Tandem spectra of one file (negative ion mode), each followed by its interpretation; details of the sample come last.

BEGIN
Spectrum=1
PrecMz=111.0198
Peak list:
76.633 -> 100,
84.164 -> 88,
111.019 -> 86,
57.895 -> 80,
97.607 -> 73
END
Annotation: The ion is C4H3N2O2-. This scan alone may not settle the call. Much of the strong signal is not assigned to this ion. The spectrum may be mixed. RT = 21.2 min CE 35.

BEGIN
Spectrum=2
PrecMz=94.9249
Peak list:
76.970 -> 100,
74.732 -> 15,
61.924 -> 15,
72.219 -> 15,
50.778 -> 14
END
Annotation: Likely inorganic or metal-containing ion. This scan alone may not settle the call. RT = 21.2 min CE 35.

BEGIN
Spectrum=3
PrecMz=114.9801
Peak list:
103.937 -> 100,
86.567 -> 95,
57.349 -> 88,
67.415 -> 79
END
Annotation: Tentative composition CH4ClO4-. This ion alone may not settle the call. Much of the strong signal is not assigned to this ion. The spectrum may be mixed. RT = 21.2 min CE 35.

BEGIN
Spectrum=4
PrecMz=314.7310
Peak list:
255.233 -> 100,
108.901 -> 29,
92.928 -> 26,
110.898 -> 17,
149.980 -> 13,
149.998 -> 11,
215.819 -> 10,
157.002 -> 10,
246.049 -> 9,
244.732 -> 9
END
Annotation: Likely inorganic or metal-containing ion. RT = 21.2 min CE 35.

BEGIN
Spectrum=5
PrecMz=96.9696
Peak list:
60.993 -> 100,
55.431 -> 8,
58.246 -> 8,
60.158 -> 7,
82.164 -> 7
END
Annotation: Tentative composition CH2ClO3-. This scan alone may not settle the call. RT = 21.2 min CE 35.
Assigned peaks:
60.993 CHO3- (HCl lost)
Possible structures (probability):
20% Carbonic acid, O=C(O)O as [M+Cl]-
4% chloromethanetriol, OC(O)(O)Cl as [M-H]-
76% other

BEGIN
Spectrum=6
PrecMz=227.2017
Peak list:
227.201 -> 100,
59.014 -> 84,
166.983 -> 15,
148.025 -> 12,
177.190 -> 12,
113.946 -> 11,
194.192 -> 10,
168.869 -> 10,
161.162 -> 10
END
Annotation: C14H27O2-; most likely C14H28O2 as [M-H]-. No structure assigned. This scan alone may not settle the call. RT = 21.2 min CE 35.
Assigned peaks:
59.014 C2H3O2-
227.201 C14H27O2- precursor
Possible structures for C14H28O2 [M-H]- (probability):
23% Dodecyl acetate, CCCCCCCCCCCCOC(C)=O
77% other

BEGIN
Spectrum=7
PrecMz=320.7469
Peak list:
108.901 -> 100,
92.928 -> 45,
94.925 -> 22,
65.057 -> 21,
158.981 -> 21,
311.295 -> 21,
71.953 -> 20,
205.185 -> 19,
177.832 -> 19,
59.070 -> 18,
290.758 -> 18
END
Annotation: Likely inorganic or metal-containing ion. RT = 21.2 min CE 35.

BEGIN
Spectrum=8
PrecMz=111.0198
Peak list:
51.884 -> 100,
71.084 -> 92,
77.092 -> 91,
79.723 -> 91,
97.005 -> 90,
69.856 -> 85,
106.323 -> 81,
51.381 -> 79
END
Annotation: The ion is C4H3N2O2-. This scan alone may not settle the call. Much of the strong signal is not assigned to this ion. The spectrum may be mixed. RT = 21.3 min CE 35.

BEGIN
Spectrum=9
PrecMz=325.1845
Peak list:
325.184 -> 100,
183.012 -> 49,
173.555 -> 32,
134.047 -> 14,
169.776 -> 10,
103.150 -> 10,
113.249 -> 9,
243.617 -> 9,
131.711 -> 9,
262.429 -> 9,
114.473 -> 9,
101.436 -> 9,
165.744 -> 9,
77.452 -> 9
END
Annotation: The ion is C18H29O3S-. This scan alone may not settle the call. RT = 21.3 min CE 35.

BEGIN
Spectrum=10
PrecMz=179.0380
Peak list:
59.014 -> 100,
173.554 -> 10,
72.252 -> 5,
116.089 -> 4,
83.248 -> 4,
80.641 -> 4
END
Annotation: C6H11O4S-; most likely C6H12O4S as [M-H]-. No structure assigned. This scan alone may not settle the call. RT = 21.3 min CE 35.
Assigned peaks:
59.014 C2H3O2-

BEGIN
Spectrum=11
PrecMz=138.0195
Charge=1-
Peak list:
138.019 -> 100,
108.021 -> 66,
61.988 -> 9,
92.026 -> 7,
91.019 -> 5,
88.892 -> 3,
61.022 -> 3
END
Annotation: The ion is C6H4NO3-. RT = 21.3 min CE 35.

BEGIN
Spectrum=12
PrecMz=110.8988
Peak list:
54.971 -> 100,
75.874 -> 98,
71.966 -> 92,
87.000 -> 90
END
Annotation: Likely inorganic or metal-containing ion. RT = 21.3 min CE 35.

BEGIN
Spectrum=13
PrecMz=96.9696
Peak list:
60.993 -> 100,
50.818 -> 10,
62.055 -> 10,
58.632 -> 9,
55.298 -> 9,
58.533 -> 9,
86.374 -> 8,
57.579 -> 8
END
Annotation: Tentative composition CH2ClO3-. This scan alone may not settle the call. RT = 21.3 min CE 35.
Assigned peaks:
60.993 CHO3- (HCl lost)
Possible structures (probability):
20% Carbonic acid, O=C(O)O as [M+Cl]-
4% chloromethanetriol, OC(O)(O)Cl as [M-H]-
76% other

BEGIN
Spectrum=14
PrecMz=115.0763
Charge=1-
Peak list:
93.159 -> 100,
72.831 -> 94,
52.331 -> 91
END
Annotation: The ion is C6H11O2-. This scan alone may not settle the call. Much of the strong signal is not assigned to this ion. RT = 21.3 min CE 35.

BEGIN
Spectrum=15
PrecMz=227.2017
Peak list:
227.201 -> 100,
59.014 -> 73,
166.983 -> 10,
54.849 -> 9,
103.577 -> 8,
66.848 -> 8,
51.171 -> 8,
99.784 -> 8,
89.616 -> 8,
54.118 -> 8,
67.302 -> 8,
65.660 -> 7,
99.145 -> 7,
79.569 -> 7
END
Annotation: C14H27O2-; most likely C14H28O2 as [M-H]-. No structure assigned. RT = 21.3 min CE 35.

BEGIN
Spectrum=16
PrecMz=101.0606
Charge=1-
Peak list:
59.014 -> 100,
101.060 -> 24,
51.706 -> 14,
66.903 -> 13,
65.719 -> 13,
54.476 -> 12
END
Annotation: The ion is C5H9O2-. This scan alone may not settle the call. RT = 21.3 min CE 35.
Assigned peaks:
59.014 C2H3O2- (C3H6 lost)
101.060 C5H9O2- precursor

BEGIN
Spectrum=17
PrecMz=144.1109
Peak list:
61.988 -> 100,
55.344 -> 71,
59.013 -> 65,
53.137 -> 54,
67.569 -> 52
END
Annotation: Tentative composition C8H15O2-. What was isolated is the M+1 isotope of that ion. RT = 21.3 min CE 35.

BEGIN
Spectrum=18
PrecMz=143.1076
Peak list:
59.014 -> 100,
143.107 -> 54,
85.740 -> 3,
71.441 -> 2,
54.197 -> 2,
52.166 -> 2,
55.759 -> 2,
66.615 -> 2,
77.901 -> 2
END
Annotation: C8H15O2-; most likely C8H16O2 as [M-H]-. No structure assigned. This scan alone may not settle the call. RT = 21.3 min CE 35.
Assigned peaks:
59.014 C2H3O2- (C6H12 lost)
143.107 C8H15O2- precursor
Possible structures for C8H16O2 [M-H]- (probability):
22% Hexyl acetate, CCCCCCOC(C)=O
78% other

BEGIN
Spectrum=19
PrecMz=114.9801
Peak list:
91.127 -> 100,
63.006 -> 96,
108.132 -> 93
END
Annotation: Tentative composition CH4ClO4-. This ion alone may not settle the call. Much of the strong signal is not assigned to this ion. The spectrum may be mixed. RT = 21.4 min CE 35.

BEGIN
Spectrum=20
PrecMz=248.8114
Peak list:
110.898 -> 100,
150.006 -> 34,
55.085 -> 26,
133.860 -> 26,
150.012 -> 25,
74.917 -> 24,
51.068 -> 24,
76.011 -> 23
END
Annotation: Likely inorganic or metal-containing ion. This scan alone may not settle the call. RT = 21.4 min CE 35.

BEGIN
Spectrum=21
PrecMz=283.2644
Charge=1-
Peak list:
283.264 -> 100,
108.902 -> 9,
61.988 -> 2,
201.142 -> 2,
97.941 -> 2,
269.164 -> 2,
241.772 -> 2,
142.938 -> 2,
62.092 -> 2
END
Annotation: Tentative composition C18H35O2-. RT = 21.4 min CE 35.

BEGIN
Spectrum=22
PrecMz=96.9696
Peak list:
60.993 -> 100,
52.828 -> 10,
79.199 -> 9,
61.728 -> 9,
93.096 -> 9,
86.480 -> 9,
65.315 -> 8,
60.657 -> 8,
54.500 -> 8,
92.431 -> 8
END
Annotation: Tentative composition CH2ClO3-. This scan alone may not settle the call. RT = 21.4 min CE 35.
Assigned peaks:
60.993 CHO3- (HCl lost)
Possible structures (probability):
20% Carbonic acid, O=C(O)O as [M+Cl]-
9% chloromethanetriol, OC(O)(O)Cl as [M-H]-
71% other

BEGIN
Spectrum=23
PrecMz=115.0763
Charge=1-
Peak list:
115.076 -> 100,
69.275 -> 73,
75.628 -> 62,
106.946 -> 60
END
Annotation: The ion is C6H11O2-. This scan alone may not settle the call. Much of the strong signal is not assigned to this ion. RT = 21.4 min CE 35.

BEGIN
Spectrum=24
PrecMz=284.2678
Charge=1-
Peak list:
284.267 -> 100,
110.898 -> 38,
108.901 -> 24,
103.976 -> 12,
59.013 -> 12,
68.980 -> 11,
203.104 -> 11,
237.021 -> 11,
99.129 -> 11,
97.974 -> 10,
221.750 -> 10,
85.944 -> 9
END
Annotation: Tentative composition C18H35O2-. What was isolated is the M+1 isotope of that ion. RT = 21.4 min CE 35.

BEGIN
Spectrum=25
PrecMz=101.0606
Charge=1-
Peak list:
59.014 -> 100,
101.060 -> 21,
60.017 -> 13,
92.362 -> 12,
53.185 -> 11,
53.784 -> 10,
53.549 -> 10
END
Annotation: C5H9O2-; most likely C5H10O2 as [M-H]-. No structure assigned. RT = 21.4 min CE 35.
Assigned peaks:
59.014 C2H3O2- (C3H6 lost)
101.060 C5H9O2- precursor
Possible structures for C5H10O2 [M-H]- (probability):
14% Propyl acetate, CCCOC(C)=O
11% Isopropyl acetate, CC(=O)OC(C)C
75% other

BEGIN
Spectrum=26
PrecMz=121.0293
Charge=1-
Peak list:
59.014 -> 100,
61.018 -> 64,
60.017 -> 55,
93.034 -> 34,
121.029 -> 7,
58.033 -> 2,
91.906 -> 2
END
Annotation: C7H5O2-; most likely C7H6O2 as [M-H]-. No structure assigned. RT = 21.4 min CE 35.

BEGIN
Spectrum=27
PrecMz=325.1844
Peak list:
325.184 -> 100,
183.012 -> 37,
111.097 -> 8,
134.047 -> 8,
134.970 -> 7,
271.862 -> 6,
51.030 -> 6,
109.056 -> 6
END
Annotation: Tentative composition C18H29O3S-. This scan alone may not settle the call. RT = 21.4 min CE 35.

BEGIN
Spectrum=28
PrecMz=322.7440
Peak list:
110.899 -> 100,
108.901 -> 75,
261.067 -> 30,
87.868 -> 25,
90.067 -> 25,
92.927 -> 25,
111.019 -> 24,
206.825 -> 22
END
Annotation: Likely inorganic or metal-containing ion. RT = 21.4 min CE 35.

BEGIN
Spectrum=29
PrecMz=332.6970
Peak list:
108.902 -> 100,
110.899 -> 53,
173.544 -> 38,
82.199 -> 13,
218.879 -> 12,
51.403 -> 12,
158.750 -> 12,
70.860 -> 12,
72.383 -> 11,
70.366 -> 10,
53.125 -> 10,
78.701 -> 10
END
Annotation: Likely inorganic or metal-containing ion. This scan alone may not settle the call. RT = 21.4 min CE 35.

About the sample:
Sample origin: Vibrio cholerae
Mass spectrometer: Thermo Fusion Orbitrap
Sample metadata: material: bacterial cells; method: hilic neg; strain: N16961 background; factor: mutanat; sample source: Bacterial origin
Project: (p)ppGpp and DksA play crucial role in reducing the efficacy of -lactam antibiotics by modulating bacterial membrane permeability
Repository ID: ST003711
